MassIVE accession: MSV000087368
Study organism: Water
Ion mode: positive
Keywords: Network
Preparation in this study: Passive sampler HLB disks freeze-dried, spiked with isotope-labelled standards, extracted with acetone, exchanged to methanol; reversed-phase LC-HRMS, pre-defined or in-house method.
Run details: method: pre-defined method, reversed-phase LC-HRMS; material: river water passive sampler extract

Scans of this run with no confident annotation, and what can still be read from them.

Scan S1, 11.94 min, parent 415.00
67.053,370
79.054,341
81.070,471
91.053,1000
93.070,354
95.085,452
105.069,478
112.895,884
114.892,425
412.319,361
Reads as inorganic or metal-containing ion. This scan alone may not settle the call.

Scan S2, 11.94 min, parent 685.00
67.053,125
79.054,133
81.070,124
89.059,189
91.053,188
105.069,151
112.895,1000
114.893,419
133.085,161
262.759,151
Reads as inorganic or metal-containing ion. This scan alone may not settle the call.

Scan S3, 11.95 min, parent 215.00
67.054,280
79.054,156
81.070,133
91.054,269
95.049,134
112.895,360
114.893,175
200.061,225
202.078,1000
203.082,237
By mass alone: 95.049 C6H7O+, 91.054 C7H7+. Often a marker: 91.054 (benzyl or tropylium); isomers are possible.

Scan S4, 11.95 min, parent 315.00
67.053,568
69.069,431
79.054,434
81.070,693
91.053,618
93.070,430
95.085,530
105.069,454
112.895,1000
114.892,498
Reads as inorganic or metal-containing ion. This scan alone may not settle the call.

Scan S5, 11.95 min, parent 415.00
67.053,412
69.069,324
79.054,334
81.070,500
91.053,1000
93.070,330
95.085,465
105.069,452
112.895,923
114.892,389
Reads as inorganic or metal-containing ion. This scan alone may not settle the call.

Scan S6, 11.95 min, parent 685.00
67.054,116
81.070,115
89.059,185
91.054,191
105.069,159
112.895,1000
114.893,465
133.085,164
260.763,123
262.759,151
Reads as inorganic or metal-containing ion. This scan alone may not settle the call.

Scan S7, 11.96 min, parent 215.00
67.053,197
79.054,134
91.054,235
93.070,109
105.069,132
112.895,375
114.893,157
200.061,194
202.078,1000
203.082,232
By mass alone: 91.054 C7H7+. Often a marker: 91.054 (benzyl or tropylium); isomers are possible.

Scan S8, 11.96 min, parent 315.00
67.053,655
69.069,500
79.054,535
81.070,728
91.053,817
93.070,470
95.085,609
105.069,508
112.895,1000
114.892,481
Reads as inorganic or metal-containing ion. This scan alone may not settle the call.

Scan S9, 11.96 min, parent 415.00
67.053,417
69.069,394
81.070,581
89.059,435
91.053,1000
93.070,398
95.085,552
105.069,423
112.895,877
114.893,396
Reads as inorganic or metal-containing ion. This scan alone may not settle the call.

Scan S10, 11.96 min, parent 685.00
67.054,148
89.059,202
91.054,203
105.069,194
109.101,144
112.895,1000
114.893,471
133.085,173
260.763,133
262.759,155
Reads as inorganic or metal-containing ion. This scan alone may not settle the call.

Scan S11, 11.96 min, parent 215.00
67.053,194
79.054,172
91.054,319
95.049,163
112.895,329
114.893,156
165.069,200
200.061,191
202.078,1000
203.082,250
By mass alone: 95.049 C6H7O+, 91.054 C7H7+. Often a marker: 91.054 (benzyl or tropylium); isomers are possible.

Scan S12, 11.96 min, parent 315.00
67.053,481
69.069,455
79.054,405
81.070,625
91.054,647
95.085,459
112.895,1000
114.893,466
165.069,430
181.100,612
Reads as inorganic or metal-containing ion. This scan alone may not settle the call.

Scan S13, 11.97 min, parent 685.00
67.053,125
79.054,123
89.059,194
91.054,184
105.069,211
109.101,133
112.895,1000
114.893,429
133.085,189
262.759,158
Reads as inorganic or metal-containing ion.

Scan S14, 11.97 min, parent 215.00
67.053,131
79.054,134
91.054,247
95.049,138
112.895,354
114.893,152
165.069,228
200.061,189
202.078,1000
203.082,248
By mass alone: 95.049 C6H7O+, 91.054 C7H7+. Often a marker: 91.054 (benzyl or tropylium); isomers are possible.

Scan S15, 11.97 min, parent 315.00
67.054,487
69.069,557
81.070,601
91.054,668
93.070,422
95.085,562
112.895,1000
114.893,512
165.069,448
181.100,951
Reads as inorganic or metal-containing ion. This scan alone may not settle the call.
